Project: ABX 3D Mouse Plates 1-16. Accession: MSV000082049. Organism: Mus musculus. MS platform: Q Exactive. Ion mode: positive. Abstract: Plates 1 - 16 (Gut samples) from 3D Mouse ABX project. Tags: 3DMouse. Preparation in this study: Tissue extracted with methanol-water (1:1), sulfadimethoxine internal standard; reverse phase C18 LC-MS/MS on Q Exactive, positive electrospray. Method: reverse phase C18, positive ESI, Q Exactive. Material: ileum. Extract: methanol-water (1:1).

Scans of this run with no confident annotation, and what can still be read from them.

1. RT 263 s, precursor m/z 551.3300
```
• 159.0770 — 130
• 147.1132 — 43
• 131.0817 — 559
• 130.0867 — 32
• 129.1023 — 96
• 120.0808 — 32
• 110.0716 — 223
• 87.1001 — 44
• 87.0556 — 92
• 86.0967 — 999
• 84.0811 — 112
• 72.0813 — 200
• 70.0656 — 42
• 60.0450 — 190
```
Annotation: By mass alone: 159.0770 C6H11N2O3+, 131.0817 C5H11N2O2+, 129.1023 C6H13N2O+, 110.0716 C5H8N3+, 87.0556 C3H7N2O+, 86.0967 C5H12N+, 84.0811 C5H10N+, 72.0813 C4H10N+, 60.0450 C2H6NO+. Often a marker: 110.0716 (histidine immonium), 86.0967 (leucine or isoleucine immonium); isomers are possible.

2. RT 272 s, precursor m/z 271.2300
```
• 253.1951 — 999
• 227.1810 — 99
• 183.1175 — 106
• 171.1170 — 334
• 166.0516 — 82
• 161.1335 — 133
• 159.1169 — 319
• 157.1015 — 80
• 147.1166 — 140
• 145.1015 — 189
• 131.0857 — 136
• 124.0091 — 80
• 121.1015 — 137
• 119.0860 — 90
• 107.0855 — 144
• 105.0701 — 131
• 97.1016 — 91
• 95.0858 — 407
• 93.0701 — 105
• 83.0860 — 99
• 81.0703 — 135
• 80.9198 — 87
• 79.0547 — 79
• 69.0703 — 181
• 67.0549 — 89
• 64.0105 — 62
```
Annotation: By mass alone: 69.0703 C5H9+, 67.0549 C5H7+.

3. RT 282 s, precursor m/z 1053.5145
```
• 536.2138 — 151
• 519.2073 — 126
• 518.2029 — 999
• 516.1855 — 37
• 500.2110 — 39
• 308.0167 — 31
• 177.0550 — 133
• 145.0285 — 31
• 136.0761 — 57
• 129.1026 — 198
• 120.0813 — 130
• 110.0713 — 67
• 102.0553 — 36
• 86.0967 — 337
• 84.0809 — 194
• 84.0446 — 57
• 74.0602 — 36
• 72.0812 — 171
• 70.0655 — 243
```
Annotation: By mass alone: 136.0761 C8H10NO+, 129.1026 C6H13N2O+, 120.0813 C8H10N+, 110.0713 C5H8N3+, 86.0967 C5H12N+, 84.0809 C5H10N+, 84.0446 C4H6NO+, 72.0812 C4H10N+, 70.0655 C4H8N+. Often a marker: 86.0967 (leucine or isoleucine immonium), 84.0809 (lysine or pipecolate immonium), 70.0655 (proline immonium); isomers are possible.
